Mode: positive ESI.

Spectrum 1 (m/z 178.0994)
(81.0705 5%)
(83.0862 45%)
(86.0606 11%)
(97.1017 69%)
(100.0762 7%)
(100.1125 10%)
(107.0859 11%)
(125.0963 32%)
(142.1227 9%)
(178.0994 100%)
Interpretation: Tentatively 8-chlorooctanamide, NC(=O)CCCCCCCCl (C8H16ClNO, [M+H]+). Likely class: Fatty Acyls. tR 6.5 min.
Ranked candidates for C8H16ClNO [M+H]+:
8-chlorooctanamide, NC(=O)CCCCCCCCl 64%
none of these 36%
Annotated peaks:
m/z 81.0705 C6H9+ (C2H8ClNO lost)
m/z 83.0862 C6H11+ (C2H6ClNO lost)
m/z 86.0606 C4H8NO+ (C4H9Cl lost)
m/z 97.1017 C7H13+ (CH4ClNO lost)
m/z 100.0762 C5H10NO+ (C3H7Cl lost)
m/z 100.1125 C6H14N+ (C2H3ClO lost)
m/z 142.1227 C8H16NO+ (HCl lost)
m/z 178.0994 C8H17ClNO+ (precursor)

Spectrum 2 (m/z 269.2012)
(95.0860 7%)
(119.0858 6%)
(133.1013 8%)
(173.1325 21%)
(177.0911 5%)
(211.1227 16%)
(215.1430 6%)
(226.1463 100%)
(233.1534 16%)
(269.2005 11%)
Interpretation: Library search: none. No formula scored well. Fragments with one fitting formula: 173.1325 C13H17+, 133.1013 C10H13+, 119.0858 C9H11+, 95.0860 C7H11+. tR 6.6 min.

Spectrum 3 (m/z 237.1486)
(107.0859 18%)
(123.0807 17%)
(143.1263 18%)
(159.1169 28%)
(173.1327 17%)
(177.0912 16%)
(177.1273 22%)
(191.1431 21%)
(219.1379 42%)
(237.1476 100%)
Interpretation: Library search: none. No formula scored well. Losses from the precursor: H2O to 219.1379, CH2O2 to 191.1431, C2H4O2 to 177.1273, CH2O2 + H2O to 173.1327. Fragments with one fitting formula: 173.1327 C13H17+, 159.1169 C12H15+, 107.0859 C8H11+. tR 6.6 min.

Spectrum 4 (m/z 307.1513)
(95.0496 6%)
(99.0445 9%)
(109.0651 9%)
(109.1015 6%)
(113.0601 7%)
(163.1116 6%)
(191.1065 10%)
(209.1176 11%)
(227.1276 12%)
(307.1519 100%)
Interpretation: C15H24NaO5+; most likely C15H24O5 as [M+Na]+. No structure assigned. tR 6.6 min.
Annotated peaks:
m/z 95.0496 C6H7O+
m/z 99.0445 C5H7O2+
m/z 109.0651 C7H9O+
m/z 109.1015 C8H13+
m/z 113.0601 C6H9O2+
m/z 163.1116 C11H15O+
m/z 191.1065 C12H15O2+
m/z 209.1176 C12H17O3+ (C3H7NaO2 lost)
m/z 227.1276 C12H19O4+ (C3H5NaO lost)
m/z 307.1519 C15H24NaO5+ (precursor)

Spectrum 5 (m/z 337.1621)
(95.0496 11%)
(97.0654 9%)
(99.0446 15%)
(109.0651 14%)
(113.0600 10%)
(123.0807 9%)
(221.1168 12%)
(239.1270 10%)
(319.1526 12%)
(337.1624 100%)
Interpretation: Ion formula probably C16H26NaO6+. tR 6.6 min.
Annotated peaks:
m/z 95.0496 C6H7O+
m/z 97.0654 C6H9O+
m/z 99.0446 C5H7O2+
m/z 109.0651 C7H9O+
m/z 113.0600 C6H9O2+
m/z 239.1270 C11H20NaO4+ (C5H6O2 lost)
m/z 319.1526 C16H24NaO5+ (H2O lost)
m/z 337.1624 C16H26NaO6+ (precursor)

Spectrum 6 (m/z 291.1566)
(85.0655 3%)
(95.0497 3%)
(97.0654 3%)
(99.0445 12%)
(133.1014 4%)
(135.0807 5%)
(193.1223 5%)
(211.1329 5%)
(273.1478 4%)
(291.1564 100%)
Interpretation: C15H24NaO4+; most likely C15H24O4 as [M+Na]+. No structure assigned. tR 6.7 min.
Annotated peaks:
m/z 85.0655 C5H9O+
m/z 95.0497 C6H7O+
m/z 97.0654 C6H9O+
m/z 99.0445 C5H7O2+
m/z 133.1014 C10H13+
m/z 193.1223 C12H17O2+ (C3H7NaO2 lost)
m/z 211.1329 C12H19O3+ (C3H5NaO lost)
m/z 273.1478 C15H22NaO3+ (H2O lost)
m/z 291.1564 C15H24NaO4+ (precursor)

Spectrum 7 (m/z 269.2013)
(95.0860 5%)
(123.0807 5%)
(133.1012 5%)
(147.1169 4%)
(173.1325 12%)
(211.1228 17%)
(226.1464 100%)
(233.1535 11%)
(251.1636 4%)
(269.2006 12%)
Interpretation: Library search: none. Candidate ion formulas, none certain: C18H25N2+ (63% of fragment height). The first would be C18H24N2 as [M+H]+. Under C18H25N2+: assigned ions: 211.1228 C14H15N2+, 173.1325 C13H17+, 147.1169 C11H15+, 133.1012 C10H13+, 95.0860 C7H11+. tR 6.7 min.

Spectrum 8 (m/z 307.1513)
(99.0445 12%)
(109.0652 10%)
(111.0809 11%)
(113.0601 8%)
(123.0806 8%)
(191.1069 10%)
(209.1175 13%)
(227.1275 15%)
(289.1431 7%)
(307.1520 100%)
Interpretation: C15H24NaO5+; most likely C15H24O5 as [M+Na]+. No structure assigned. tR 6.7 min.
Annotated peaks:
m/z 99.0445 C5H7O2+
m/z 109.0652 C7H9O+
m/z 111.0809 C7H11O+
m/z 113.0601 C6H9O2+
m/z 191.1069 C12H15O2+
m/z 209.1175 C12H17O3+ (C3H7NaO2 lost)
m/z 289.1431 C15H22NaO4+ (H2O lost)
m/z 307.1520 C15H24NaO5+ (precursor)

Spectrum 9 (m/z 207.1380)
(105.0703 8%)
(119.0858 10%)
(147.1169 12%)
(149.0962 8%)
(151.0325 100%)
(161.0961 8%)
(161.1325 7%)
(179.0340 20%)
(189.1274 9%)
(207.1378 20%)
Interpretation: Ion formula C13H19O2+; adduct and structure open. Some main peaks are unassigned, so the spectrum may be mixed. tR 6.7 min.

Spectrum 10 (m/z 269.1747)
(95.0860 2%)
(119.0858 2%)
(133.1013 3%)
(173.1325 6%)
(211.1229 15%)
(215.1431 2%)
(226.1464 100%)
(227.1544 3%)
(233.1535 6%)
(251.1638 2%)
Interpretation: C15H25O4+; most likely C15H24O4 as [M+H]+. No structure assigned. Some main peaks are unassigned, so the spectrum may be mixed. tR 6.7 min.

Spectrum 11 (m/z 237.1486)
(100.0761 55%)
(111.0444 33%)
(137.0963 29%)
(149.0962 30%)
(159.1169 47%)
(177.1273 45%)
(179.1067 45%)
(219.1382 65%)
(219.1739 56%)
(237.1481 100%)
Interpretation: C14H21O3+; most likely C14H20O3 as [M+H]+. No structure assigned. tR 6.8 min.
Ranked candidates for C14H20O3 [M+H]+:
CC(=O)C=C(C)C12OOC(C=C1C)CC2(C)C 10%
none of these 90%
Annotated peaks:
m/z 111.0444 C6H7O2+
m/z 137.0963 C9H13O+
m/z 149.0962 C10H13O+ (C4H8O2 lost)
m/z 159.1169 C12H15+ (C2H6O3 lost)
m/z 177.1273 C12H17O+ (C2H4O2 lost)
m/z 179.1067 C11H15O2+ (C3H6O lost)
m/z 219.1382 C14H19O2+ (H2O lost)
m/z 237.1481 C14H21O3+ (precursor)

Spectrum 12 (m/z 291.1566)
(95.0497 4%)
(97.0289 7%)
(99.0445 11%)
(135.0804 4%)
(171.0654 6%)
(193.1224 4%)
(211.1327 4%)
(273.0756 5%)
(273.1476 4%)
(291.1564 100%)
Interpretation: C15H24NaO4+; most likely C15H24O4 as [M+Na]+. No structure assigned. tR 6.8 min.
Annotated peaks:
m/z 95.0497 C6H7O+
m/z 97.0289 C5H5O2+
m/z 99.0445 C5H7O2+
m/z 171.0654 C8H11O4+
m/z 193.1224 C12H17O2+ (C3H7NaO2 lost)
m/z 211.1327 C12H19O3+ (C3H5NaO lost)
m/z 273.1476 C15H22NaO3+ (H2O lost)
m/z 291.1564 C15H24NaO4+ (precursor)

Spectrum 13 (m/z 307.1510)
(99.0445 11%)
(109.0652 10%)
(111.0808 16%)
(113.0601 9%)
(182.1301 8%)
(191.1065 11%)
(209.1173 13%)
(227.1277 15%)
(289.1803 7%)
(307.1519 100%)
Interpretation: C15H24NaO5+; most likely C15H24O5 as [M+Na]+. No structure assigned. tR 6.8 min.
Annotated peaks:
m/z 99.0445 C5H7O2+
m/z 109.0652 C7H9O+
m/z 111.0808 C7H11O+
m/z 113.0601 C6H9O2+
m/z 191.1065 C12H15O2+
m/z 209.1173 C12H17O3+ (C3H7NaO2 lost)
m/z 227.1277 C12H19O4+ (C3H5NaO lost)
m/z 307.1519 C15H24NaO5+ (precursor)

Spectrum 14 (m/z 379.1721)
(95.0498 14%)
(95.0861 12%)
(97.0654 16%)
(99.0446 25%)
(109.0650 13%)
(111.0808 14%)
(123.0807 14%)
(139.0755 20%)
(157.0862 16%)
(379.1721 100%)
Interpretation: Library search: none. Candidate ion formulas, none certain: C18H28NaO7+ (100% of fragment height); C15H27N2O9+ (95% of fragment height). Fragments with one fitting formula: 157.0862 C8H13O3+, 111.0808 C7H11O+, 109.0650 C7H9O+, 99.0446 C5H7O2+, 97.0654 C6H9O+, 95.0861 C7H11+, 95.0498 C6H7O+. tR 6.9 min.

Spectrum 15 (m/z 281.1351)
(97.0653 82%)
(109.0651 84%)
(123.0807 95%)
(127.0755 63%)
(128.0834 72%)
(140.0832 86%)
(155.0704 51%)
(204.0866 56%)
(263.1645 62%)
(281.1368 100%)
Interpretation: Ion formula probably C13H22NaO5+. This ion alone may not settle the call. tR 6.9 min.
Annotated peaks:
m/z 97.0653 C6H9O+
m/z 109.0651 C7H9O+
m/z 127.0755 C7H11O2+
m/z 155.0704 C8H11O3+
m/z 281.1368 C13H22NaO5+ (precursor)

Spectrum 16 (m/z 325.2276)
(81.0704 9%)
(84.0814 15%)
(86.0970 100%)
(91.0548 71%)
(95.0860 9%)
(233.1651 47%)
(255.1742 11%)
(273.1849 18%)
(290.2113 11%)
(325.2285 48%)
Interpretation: Likely Denatonium, CC[N+](CC)(CC(=O)Nc1c(C)cccc1C)Cc1ccccc1 (C21H29N2O, [M]+). tR 6.9 min.
Ranked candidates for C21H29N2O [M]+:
Denatonium, CC[N+](CC)(CC(=O)Nc1c(C)cccc1C)Cc1ccccc1 81%
none of these 19%
Annotated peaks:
m/z 81.0704 C6H9+
m/z 84.0814 C5H10N+
m/z 86.0970 C5H12N+
m/z 91.0548 C7H7+ benzyl/tropylium
m/z 95.0860 C7H11+
m/z 233.1651 C14H21N2O+ (C7H8 lost)
m/z 325.2285 C21H29N2O+ (precursor)

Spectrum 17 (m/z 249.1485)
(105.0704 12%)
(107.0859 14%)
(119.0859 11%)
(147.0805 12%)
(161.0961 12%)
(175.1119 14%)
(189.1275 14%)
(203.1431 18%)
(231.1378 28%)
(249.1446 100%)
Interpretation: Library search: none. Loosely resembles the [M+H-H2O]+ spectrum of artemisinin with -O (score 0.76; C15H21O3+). Candidate ion formulas, none certain: C15H21O3+ (88% of fragment height). Under C15H21O3+: assigned ions: 231.1378 C15H19O2+, 203.1431 C14H19O+, 189.1275 C13H17O+, 175.1119 C12H15O+, 161.0961 C11H13O+, 147.0805 C10H11O+, 119.0859 C9H11+, 107.0859 C8H11+, 105.0704 C8H9+. Losses from the precursor: H2O to 231.1378, CH2O2 to 203.1431, C2H4O2 to 189.1275. tR 7.0 min.

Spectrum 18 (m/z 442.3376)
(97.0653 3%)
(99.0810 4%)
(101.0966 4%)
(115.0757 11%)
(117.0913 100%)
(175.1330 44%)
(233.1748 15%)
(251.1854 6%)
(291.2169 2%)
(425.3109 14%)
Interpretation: Likely PPG (7), CC(O)COC(C)COC(C)COC(C)COC(C)COC(C)COC(C)CO (C21H44O8, [M+NH4]+). Likely class: Organooxygen compounds. tR 7.0 min.
Ranked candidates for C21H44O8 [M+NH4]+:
PPG (7), CC(O)COC(C)COC(C)COC(C)COC(C)COC(C)COC(C)CO 76%
CC(O)COCC(C)OCC(C)OCC(C)OCC(C)OCC(C)OCC(C)O 4%
none of these 20%
Annotated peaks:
m/z 99.0810 C6H11O+
m/z 115.0757 C6H11O2+
m/z 117.0913 C6H13O2+
m/z 175.1330 C9H19O3+
m/z 233.1748 C12H25O4+
m/z 251.1854 C12H27O5+
m/z 425.3109 C21H45O8+ (NH3 lost)

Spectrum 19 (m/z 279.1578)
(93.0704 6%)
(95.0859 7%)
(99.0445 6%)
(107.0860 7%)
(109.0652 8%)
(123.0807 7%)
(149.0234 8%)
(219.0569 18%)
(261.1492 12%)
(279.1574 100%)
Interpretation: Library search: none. No formula scored well. Losses from the precursor: H2O to 261.1492. Fragments with one fitting formula: 109.0652 C7H9O+, 107.0860 C8H11+, 99.0445 C5H7O2+, 95.0859 C7H11+, 93.0704 C7H9+. tR 7.0 min.

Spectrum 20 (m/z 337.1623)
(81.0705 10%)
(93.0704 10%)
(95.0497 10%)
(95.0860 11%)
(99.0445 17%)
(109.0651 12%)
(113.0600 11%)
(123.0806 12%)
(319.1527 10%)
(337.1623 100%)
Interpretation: Ion formula probably C16H26NaO6+. This scan alone may not settle the call. tR 7.0 min.
Annotated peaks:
m/z 81.0705 C6H9+
m/z 93.0704 C7H9+
m/z 95.0497 C6H7O+
m/z 95.0860 C7H11+
m/z 99.0445 C5H7O2+
m/z 109.0651 C7H9O+
m/z 113.0600 C6H9O2+
m/z 319.1527 C16H24NaO5+ (H2O lost)
m/z 337.1623 C16H26NaO6+ (precursor)

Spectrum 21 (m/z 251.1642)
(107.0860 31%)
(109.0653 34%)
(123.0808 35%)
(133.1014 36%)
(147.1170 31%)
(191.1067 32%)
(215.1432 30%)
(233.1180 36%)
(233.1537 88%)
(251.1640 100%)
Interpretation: C15H23O3+; most likely C15H22O3 as [M+H]+. No structure assigned. tR 7.1 min.
Annotated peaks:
m/z 107.0860 C8H11+
m/z 109.0653 C7H9O+
m/z 133.1014 C10H13+
m/z 147.1170 C11H15+
m/z 191.1067 C12H15O2+ (C3H8O lost)
m/z 215.1432 C15H19O+ (2 H2O lost)
m/z 233.1537 C15H21O2+ (H2O lost)
m/z 251.1640 C15H23O3+ (precursor)

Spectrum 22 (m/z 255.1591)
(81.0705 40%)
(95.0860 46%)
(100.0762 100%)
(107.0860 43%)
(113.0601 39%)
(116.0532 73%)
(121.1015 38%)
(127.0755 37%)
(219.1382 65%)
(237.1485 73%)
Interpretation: Ion formula C14H23O4+; adduct and structure open. tR 7.1 min.
Annotated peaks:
m/z 81.0705 C6H9+
m/z 95.0860 C7H11+
m/z 107.0860 C8H11+
m/z 113.0601 C6H9O2+
m/z 127.0755 C7H11O2+
m/z 219.1382 C14H19O2+ (2 H2O lost)
m/z 237.1485 C14H21O3+ (H2O lost)

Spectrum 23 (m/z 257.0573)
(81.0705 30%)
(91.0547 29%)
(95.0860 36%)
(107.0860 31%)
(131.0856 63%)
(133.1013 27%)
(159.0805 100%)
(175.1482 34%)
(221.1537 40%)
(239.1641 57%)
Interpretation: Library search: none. No formula scored well. Losses from the precursor: H3PO4 to 159.0805. Fragments with one fitting formula: 133.1013 C10H13+, 131.0856 C10H11+, 107.0860 C8H11+, 95.0860 C7H11+, 91.0547 C7H7+, 81.0705 C6H9+. Commonly read as 91.0547 (benzyl or tropylium), though other structures fit. tR 7.2 min.

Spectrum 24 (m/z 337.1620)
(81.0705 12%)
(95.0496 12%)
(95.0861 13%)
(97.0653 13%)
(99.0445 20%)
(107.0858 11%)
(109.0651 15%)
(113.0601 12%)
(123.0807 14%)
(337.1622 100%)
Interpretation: Ion formula probably C16H26NaO6+. This ion alone may not settle the call. tR 7.2 min.
Annotated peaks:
m/z 81.0705 C6H9+
m/z 95.0496 C6H7O+
m/z 95.0861 C7H11+
m/z 97.0653 C6H9O+
m/z 99.0445 C5H7O2+
m/z 107.0858 C8H11+
m/z 109.0651 C7H9O+
m/z 113.0601 C6H9O2+
m/z 337.1622 C16H26NaO6+ (precursor)

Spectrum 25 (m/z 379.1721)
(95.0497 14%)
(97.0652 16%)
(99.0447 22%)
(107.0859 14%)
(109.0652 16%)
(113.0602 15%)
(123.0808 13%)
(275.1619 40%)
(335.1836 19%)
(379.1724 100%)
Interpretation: Ion formula probably C18H28NaO7+. This ion alone may not settle the call. tR 7.2 min.
Annotated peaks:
m/z 95.0497 C6H7O+
m/z 97.0652 C6H9O+
m/z 99.0447 C5H7O2+
m/z 107.0859 C8H11+
m/z 109.0652 C7H9O+
m/z 113.0602 C6H9O2+
m/z 275.1619 C15H24NaO3+
m/z 335.1836 C17H28NaO5+ (CO2 lost)
m/z 379.1724 C18H28NaO7+ (precursor)

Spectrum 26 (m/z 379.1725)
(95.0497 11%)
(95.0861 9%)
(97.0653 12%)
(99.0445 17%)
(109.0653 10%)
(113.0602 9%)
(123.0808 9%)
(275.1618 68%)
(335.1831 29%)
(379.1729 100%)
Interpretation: Ion formula probably C18H28NaO7+. This ion alone may not settle the call. tR 7.3 min.
Annotated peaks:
m/z 95.0497 C6H7O+
m/z 95.0861 C7H11+
m/z 97.0653 C6H9O+
m/z 99.0445 C5H7O2+
m/z 109.0653 C7H9O+
m/z 113.0602 C6H9O2+
m/z 275.1618 C15H24NaO3+
m/z 335.1831 C17H28NaO5+ (CO2 lost)
m/z 379.1729 C18H28NaO7+ (precursor)

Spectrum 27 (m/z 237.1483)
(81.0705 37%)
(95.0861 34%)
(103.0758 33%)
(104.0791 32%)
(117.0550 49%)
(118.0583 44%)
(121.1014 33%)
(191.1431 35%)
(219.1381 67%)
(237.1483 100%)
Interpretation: C14H21O3+; most likely C14H20O3 as [M+H]+. No structure assigned. tR 7.3 min.
Annotated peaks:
m/z 81.0705 C6H9+
m/z 95.0861 C7H11+
m/z 103.0758 C5H11O2+
m/z 117.0550 C5H9O3+
m/z 191.1431 C13H19O+ (CH2O2 lost)
m/z 219.1381 C14H19O2+ (H2O lost)
m/z 237.1483 C14H21O3+ (precursor)

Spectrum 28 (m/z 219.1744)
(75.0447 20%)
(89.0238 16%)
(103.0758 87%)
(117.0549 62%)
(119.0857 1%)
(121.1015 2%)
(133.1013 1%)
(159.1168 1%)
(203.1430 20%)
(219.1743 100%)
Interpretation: Ion formula C15H23O+; adduct and structure open. This scan alone may not settle the call. Some main peaks are unassigned, so the spectrum may be mixed. tR 7.3 min.

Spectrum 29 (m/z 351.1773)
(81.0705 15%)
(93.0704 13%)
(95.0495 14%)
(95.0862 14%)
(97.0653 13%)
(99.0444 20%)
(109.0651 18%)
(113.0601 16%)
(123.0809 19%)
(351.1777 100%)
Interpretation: Ion formula probably C17H28NaO6+. This ion alone may not settle the call. tR 7.5 min.
Annotated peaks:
m/z 81.0705 C6H9+
m/z 93.0704 C7H9+
m/z 95.0495 C6H7O+
m/z 95.0862 C7H11+
m/z 97.0653 C6H9O+
m/z 99.0444 C5H7O2+
m/z 109.0651 C7H9O+
m/z 113.0601 C6H9O2+
m/z 351.1777 C17H28NaO6+ (precursor)

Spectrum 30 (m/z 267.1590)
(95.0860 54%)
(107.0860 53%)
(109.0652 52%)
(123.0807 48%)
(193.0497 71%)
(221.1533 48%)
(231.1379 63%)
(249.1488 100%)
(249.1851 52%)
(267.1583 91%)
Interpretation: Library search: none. No formula scored well. Losses from the precursor: H2O to 249.1488, 2 H2O to 231.1379, CH2O2 to 221.1533. Fragments with one fitting formula: 109.0652 C7H9O+, 107.0860 C8H11+, 95.0860 C7H11+. tR 7.5 min.

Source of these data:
Organism listed for the study: Lingulodinium
Instrument: Q Exactive
Method: positive mode
Setting: coastal pier, red tide bloom
Material: sea spray aerosol (PPL extracted)
Title: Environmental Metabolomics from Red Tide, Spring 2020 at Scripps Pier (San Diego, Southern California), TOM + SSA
